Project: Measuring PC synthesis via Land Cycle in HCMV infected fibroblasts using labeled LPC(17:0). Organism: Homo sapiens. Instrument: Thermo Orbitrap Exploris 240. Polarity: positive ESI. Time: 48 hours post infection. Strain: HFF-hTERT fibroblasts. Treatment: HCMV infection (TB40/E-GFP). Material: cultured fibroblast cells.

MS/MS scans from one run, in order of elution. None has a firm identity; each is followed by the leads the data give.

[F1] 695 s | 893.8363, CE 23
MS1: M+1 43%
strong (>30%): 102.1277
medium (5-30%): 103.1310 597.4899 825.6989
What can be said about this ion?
Tentative composition C56H110NO6+. What was isolated is the M+1 isotope of that ion.

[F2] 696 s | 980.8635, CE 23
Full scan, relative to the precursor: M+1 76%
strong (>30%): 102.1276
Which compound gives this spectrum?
Tentative composition C63H114NO6+.

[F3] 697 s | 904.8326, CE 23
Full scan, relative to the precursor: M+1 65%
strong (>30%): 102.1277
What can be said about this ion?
Composition C57H110NO6+; not identified further. Likely class: Glycerolipids. This scan alone may not settle the call.

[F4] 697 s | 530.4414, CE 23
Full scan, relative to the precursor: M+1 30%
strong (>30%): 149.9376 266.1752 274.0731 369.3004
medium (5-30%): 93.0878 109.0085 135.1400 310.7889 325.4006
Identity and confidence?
Tentative composition C30H60NO6+.

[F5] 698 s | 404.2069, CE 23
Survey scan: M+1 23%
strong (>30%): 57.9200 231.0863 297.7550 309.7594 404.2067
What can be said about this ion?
Tentative composition C22H30NO6+. Much of the strong signal is not assigned to this ion.

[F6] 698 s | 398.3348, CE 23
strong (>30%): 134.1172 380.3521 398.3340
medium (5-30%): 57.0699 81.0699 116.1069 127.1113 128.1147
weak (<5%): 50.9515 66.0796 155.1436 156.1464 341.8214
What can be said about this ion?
Composition C24H45O4+; not identified further. What was isolated is the M+1 isotope of that ion. The spectrum may be mixed.

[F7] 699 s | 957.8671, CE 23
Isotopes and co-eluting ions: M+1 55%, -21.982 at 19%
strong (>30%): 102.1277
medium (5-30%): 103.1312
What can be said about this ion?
Composition C61H114NO6+; not identified further. Likely class: Glycerolipids. What was isolated is the M+1 isotope of that ion.

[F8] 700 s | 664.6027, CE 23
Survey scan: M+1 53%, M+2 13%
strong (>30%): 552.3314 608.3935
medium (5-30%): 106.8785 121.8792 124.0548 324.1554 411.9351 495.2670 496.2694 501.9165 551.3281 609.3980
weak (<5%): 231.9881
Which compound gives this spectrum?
Composition C45H78NO2+; not identified further. Another ion of the same compound would help confirm this. Much of the strong signal is not assigned to this ion.

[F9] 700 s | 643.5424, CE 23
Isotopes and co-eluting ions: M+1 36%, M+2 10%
strong (>30%): 643.5416 [precursor]
medium (5-30%): 275.1981 [C16H28NaO2+]
weak (<5%): 102.1277 312.1889 331.1610 339.8303 369.3520 [C27H45+] 370.0524 522.1992 607.5175 641.8293
What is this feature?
Likely the lipid CE 16:2 (C43H72O2, [M+Na]+). This scan alone may not settle the call.

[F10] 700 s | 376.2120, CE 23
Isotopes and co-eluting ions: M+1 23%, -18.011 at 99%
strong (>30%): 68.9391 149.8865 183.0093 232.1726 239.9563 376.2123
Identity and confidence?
Tentative composition C21H30NO5+. This scan alone may not settle the call. Much of the strong signal is not assigned to this ion.

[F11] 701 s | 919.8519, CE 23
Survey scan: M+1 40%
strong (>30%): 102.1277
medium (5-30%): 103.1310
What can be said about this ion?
Composition C58H112NO6+; not identified further. What was isolated is the M+1 isotope of that ion.

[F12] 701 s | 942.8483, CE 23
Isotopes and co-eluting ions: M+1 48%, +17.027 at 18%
strong (>30%): 102.1277
medium (5-30%): 203.8616 237.8950 414.2992 [C26H40NO3+] 421.7703 460.2730 497.9967 769.2525
Which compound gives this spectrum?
Tentative composition C60H112NO6+. Likely class: Glycerolipids.

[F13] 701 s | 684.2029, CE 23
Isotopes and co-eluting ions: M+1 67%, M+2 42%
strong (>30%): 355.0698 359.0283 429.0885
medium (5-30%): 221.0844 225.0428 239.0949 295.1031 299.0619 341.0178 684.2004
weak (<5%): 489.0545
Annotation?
Likely siloxane background ion.

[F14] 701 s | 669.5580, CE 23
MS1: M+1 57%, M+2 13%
strong (>30%): 669.5572 [precursor]
medium (5-30%): 301.2135 [C18H30NaO2+]
weak (<5%): 133.1646 210.1935 211.9592 340.7202
Best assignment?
Tentatively the lipid CE 18:3 (C45H74O2, [M+Na]+). This scan alone may not settle the call.

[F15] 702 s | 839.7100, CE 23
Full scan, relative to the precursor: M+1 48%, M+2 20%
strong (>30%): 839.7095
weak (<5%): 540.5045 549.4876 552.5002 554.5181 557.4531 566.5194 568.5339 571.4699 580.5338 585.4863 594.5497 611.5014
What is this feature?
Tentative composition C52H96NaO6+.

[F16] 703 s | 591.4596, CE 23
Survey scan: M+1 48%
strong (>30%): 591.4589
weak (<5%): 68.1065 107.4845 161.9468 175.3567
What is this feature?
Tentative composition C34H64NaO6+. This scan alone may not settle the call.

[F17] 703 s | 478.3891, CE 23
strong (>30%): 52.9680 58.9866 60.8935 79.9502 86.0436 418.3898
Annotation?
Tentative composition C29H52NO4+. Much of the strong signal is not assigned to this ion. The spectrum may be mixed.

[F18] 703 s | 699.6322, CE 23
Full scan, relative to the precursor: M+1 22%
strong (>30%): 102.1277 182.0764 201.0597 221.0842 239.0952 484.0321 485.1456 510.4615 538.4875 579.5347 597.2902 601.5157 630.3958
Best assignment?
Tentative composition C42H84NO6+. What was isolated is the M+1 isotope of that ion.

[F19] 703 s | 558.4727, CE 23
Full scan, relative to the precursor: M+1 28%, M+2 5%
strong (>30%): 369.2999 [C22H41O4+ (C10H23NO2 lost)] 397.3311 [C24H45O4+ (C8H19NO2 lost)]
medium (5-30%): 63.0193 89.0598 133.0861 145.0928 198.0291 199.8412 204.2153 214.7599 236.2982 269.8486
Which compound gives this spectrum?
Ion C32H64NO6+, likely [M+NH4]+ of C32H60O6; structure open. This scan alone may not settle the call.
